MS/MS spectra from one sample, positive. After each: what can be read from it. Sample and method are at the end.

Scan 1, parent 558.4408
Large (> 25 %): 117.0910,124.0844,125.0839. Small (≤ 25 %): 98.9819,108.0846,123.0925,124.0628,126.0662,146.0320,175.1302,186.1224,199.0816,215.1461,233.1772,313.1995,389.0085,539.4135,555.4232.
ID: Low-mass fragments fit 117.0910 C6H13O2+. No formula scored well. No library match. RT = 529 s

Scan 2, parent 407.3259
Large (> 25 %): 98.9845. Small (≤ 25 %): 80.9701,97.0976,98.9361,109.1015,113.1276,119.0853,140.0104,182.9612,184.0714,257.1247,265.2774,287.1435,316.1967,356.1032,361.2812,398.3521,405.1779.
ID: Ion formula probably C22H48O4P+. A better scan would help confirm this. (p = 0.57). RT = 510 s.
Peak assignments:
- 119.0853: C9H11+
- 109.1015: C8H13+
- 98.9845: H4O4P+
Ranked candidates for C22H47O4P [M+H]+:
- diheptyl octyl phosphate, CCCCCCCCOP(=O)(OCCCCCCC)OCCCCCCC (0.04)
- bis(9-methyldecyl) hydrogen phosphate, CC(C)CCCCCCCCOP(=O)(O)OCCCCCCCCC(C)C (0.03)
- diundecyl hydrogen phosphate, CCCCCCCCCCCOP(=O)(O)OCCCCCCCCCCC (0.03)
- not listed (0.90)

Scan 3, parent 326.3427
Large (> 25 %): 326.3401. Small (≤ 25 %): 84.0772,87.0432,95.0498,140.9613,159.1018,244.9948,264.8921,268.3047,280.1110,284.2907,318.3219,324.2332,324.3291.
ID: Ion formula probably C21H44NO+. A better scan would help confirm this. RT = 508 s

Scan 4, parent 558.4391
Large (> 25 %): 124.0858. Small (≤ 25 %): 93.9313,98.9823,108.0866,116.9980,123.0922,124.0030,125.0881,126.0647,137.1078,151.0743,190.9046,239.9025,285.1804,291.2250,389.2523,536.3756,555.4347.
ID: Low-mass fragments fit 124.0858 C6H10N3+, 123.0922 C7H11N2+. No formula scored well. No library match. RT = 536 s

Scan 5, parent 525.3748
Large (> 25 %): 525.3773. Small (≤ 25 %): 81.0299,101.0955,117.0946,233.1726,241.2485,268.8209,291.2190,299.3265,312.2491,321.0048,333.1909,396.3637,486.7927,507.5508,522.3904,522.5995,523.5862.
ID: Ion formula probably C28H54NaO7+. Another ion of the same compound would help confirm this. RT = 514 s

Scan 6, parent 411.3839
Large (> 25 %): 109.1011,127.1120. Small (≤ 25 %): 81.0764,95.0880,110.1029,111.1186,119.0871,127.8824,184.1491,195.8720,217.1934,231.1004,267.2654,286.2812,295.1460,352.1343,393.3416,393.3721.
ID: Ion formula C26H51O3+; adduct and structure open. A better scan would help confirm this. (p = 0.91). RT = 504 s.
Peak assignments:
- 127.1120: C8H15O+
- 109.1011: C8H13+
Ranked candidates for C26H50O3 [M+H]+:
- 4-(oxolan-2-yl)butan-2-yl octadecanoate, CCCCCCCCCCCCCCCCCC(=O)OC(C)CCC1CCCO1 (0.11)
- 6-(oxiran-2-yl)hexyl octadecanoate, CCCCCCCCCCCCCCCCCC(=O)OCCCCCCC1CO1 (0.04)
- not listed (0.85)

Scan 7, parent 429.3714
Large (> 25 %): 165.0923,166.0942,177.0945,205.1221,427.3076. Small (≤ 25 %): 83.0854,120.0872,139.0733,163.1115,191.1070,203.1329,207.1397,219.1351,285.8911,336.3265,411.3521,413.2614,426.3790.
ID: Low-mass fragments fit 83.0854 C6H11+. No formula scored well. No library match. RT = 500 s

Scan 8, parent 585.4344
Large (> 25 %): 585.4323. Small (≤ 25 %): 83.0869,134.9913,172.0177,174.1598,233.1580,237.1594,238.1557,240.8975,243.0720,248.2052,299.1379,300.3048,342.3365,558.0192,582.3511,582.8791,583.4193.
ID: Ion formula probably C31H62NaO8+. A better scan would help confirm this. RT = 514 s

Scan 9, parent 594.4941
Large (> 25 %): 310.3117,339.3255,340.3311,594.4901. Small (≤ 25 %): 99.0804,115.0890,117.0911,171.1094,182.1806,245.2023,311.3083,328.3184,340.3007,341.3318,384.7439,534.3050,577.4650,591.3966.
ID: Ion formula probably C32H68NO8+. Another ion of the same compound would help confirm this. (p = 0.72). RT = 521 s.
Peak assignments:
- 594.4901: C32H68NO8+ (precursor)
- 577.4650: C32H65O8+ (loss of NH3)
- 328.3184: C20H42NO2+
- 310.3117: C20H40NO+
- 117.0911: C6H13O2+
- 99.0804: C6H11O+

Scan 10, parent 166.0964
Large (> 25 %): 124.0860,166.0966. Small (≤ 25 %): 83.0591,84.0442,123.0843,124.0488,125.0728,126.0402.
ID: C8H12N3O+; most likely C8H11N3O as [M+H]+. No structure assigned. A better scan would help confirm this. (p = 0.91). RT = 538 s.
Peak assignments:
- 166.0966: C8H12N3O+ (precursor)
- 124.0860: C6H10N3+ (loss of C2H2O)
- 84.0442: C4H6NO+ (loss of C4H6N2)
Ranked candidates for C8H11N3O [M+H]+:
- N-(2,5-dimethylpyrimidin-4-yl)acetamide, CC(=O)Nc1nc(C)ncc1C (in silico) (0.07)
- N-(2,6-dimethylpyrimidin-4-yl)acetamide, CC(=O)Nc1cc(C)nc(C)n1 (in silico) (0.06)
- N-(4,6-dimethylpyrimidin-2-yl)acetamide, CC(=O)Nc1nc(C)cc(C)n1 (0.05)
- not listed (0.82)

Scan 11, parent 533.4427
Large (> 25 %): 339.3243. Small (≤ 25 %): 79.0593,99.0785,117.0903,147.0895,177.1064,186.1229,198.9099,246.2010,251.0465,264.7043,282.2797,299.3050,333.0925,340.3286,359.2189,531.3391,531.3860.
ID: C30H61O7+; most likely C30H60O7 as [M+H]+. No structure assigned. A better scan would help confirm this. (p = 0.76). RT = 522 s.
Peak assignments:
- 339.3243: C22H43O2+ (loss of C8H18O5)
- 117.0903: C6H13O2+
Ranked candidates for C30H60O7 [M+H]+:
- CCCCCCCCCCCCCCCCCCCC(=O)OCCOCCOCCOCCOCCO (in silico) (0.16)
- not listed (0.84)

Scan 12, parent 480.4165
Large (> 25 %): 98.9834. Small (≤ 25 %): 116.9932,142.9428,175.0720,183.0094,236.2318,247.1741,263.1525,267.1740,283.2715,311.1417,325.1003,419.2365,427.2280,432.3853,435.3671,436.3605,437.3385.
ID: C26H59NO4P+; most likely C26H55O4P as [M+NH4]+. No structure assigned. A better scan would help confirm this. (p = 0.76). RT = 530 s.
Peak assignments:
- 98.9834: H4O4P+
Ranked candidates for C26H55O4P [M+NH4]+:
- didodecyl ethyl phosphate, CCCCCCCCCCCCOP(=O)(OCC)OCCCCCCCCCCCC (0.26)
- not listed (0.74)

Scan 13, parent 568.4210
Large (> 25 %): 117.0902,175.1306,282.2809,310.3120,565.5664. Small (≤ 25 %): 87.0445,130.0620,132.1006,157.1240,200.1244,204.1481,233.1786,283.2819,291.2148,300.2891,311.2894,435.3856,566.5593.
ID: Low-mass fragments fit 87.0445 C4H7O2+. No formula scored well. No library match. RT = 538 s

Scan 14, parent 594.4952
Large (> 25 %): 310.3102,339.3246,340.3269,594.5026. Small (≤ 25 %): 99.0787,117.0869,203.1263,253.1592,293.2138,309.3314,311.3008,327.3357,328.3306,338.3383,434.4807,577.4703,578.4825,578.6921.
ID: Ion formula probably C32H68NO8+. Another ion of the same compound would help confirm this. RT = 521 s

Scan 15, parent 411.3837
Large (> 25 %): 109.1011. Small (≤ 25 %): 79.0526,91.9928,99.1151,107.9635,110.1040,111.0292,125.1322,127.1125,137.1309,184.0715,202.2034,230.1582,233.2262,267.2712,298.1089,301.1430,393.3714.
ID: C26H51O3+; most likely C26H50O3 as [M+H]+. No structure assigned. A better scan would help confirm this. (p = 0.77). RT = 504 s.
Peak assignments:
- 127.1125: C8H15O+
- 109.1011: C8H13+
Ranked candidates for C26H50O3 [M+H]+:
- 4-(oxolan-2-yl)butan-2-yl octadecanoate, CCCCCCCCCCCCCCCCCC(=O)OC(C)CCC1CCCO1 (0.14)
- not listed (0.86)

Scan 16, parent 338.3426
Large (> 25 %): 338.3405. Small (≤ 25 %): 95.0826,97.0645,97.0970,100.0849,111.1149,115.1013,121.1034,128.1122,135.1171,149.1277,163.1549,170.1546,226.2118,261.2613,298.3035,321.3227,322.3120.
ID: A weak lead: FA 22:1 amide, C22H43NO, [M+H]+. RT = 503 s

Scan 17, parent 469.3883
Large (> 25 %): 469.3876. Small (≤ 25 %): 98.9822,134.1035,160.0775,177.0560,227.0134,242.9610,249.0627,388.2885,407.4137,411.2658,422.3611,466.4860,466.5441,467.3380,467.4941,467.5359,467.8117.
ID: Ion formula probably C26H54NaO5+. Another ion of the same compound would help confirm this. RT = 514 s

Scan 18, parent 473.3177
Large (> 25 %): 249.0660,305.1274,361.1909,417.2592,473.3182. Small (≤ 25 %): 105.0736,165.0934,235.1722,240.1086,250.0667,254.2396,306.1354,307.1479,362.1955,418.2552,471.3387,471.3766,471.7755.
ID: Ion formula C29H46O3P+; adduct and structure open. A better scan would help confirm this. RT = 505 s

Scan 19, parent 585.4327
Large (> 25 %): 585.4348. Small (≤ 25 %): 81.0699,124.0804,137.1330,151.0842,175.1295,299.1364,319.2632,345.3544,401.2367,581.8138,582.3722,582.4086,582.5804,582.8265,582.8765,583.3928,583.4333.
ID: Ion formula probably C31H62NaO8+. A better scan would help confirm this. RT = 513 s

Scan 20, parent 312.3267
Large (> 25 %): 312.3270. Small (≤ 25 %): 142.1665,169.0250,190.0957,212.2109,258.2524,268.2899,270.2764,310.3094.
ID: Ion formula probably C20H42NO+. A better scan would help confirm this. RT = 503 s

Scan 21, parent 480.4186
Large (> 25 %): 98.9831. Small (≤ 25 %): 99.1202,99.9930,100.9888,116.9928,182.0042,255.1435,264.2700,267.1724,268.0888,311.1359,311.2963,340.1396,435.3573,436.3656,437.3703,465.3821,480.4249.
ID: C26H59NO4P+; most likely C26H55O4P as [M+NH4]+. No structure assigned. (p = 0.79). RT = 530 s.
Peak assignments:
- 435.3573: C24H52O4P+ (loss of C2H7N)
- 267.1724: C12H28O4P+
- 98.9831: H4O4P+
Ranked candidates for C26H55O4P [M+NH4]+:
- didodecyl ethyl phosphate, CCCCCCCCCCCCOP(=O)(OCC)OCCCCCCCCCCCC (0.30)
- not listed (0.70)

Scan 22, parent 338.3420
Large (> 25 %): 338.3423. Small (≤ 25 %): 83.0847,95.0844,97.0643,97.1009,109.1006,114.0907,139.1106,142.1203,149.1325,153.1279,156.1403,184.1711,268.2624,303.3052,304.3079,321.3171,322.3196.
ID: Ion formula C22H44NO+; adduct and structure open. (p = 1.00). RT = 504 s.
Peak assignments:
- 338.3423: C22H44NO+ (precursor)
- 303.3052: C22H39+ (loss of H2O + NH3)
- 268.2624: C17H34NO+ (loss of C5H10)
- 153.1279: C10H17O+ (loss of C12H27N)
- 149.1325: C11H17+ (loss of C11H27NO)
- 139.1106: C9H15O+ (loss of C13H29N)
- 114.0907: C6H12NO+
- 109.1006: C8H13+
- 97.1009: C7H13+
- 97.0643: C6H9O+
- 95.0844: C7H11+
- 83.0847: C6H11+

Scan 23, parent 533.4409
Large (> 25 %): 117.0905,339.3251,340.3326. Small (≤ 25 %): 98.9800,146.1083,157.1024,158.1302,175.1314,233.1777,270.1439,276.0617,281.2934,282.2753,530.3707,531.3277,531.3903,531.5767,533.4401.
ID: C30H61O7+; most likely C30H60O7 as [M+H]+. No structure assigned. A better scan would help confirm this. (p = 0.77). RT = 522 s.
Peak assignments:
- 533.4401: C30H61O7+ (precursor)
- 339.3251: C22H43O2+ (loss of C8H18O5)
- 117.0905: C6H13O2+
Ranked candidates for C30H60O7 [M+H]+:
- CCCCCCCCCCCCCCCCCCCC(=O)OCCOCCOCCOCCOCCO (in silico) (0.16)
- not listed (0.84)

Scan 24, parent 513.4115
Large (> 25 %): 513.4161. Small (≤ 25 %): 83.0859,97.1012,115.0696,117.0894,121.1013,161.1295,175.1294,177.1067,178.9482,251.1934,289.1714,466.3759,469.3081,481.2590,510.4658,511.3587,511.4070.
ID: Low-mass fragments fit 121.1013 C9H13+, 97.1012 C7H13+, 83.0859 C6H11+. No formula scored well. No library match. RT = 513 s

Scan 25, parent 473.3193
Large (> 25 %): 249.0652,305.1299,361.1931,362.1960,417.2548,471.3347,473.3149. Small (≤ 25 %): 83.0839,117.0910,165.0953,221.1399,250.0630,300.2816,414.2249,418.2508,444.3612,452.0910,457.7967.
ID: C29H46O3P+; most likely C29H45O3P as [M+H]+. No structure assigned. Class: Benzene and substituted derivatives. A better scan would help confirm this. (p = 0.79). RT = 502 s.
Peak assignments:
- 473.3149: C29H46O3P+ (precursor)
- 417.2548: C25H38O3P+ (loss of C4H8)
- 361.1931: C21H30O3P+ (loss of C8H16)
- 305.1299: C17H22O3P+ (loss of C12H24)
Ranked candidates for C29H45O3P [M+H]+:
- bis(2,4-ditert-butylphenyl) methyl phosphite, COP(Oc1ccc(C(C)(C)C)cc1C(C)(C)C)Oc1ccc(C(C)(C)C)cc1C(C)(C)C (0.21)
- CC(C)(C)c1ccc(OP(C)(=O)Oc2ccc(C(C)(C)C)cc2C(C)(C)C)c(C(C)(C)C)c1 (0.07)
- Cc1cc(C(C)(C)C)c(OP(O)Oc2ccc(C(C)(C)C)cc2C(C)(C)C)c(C(C)(C)C)c1 (0.03)
- not listed (0.69)

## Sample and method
Organism: Homo sapiens
MS platform: maXis impact HD
Method: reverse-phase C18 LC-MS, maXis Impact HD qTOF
Extract: 90% ethanol-water
Material: stool (fecal swab)
Title: American Gut Phase 1 - Metabolomics
Repository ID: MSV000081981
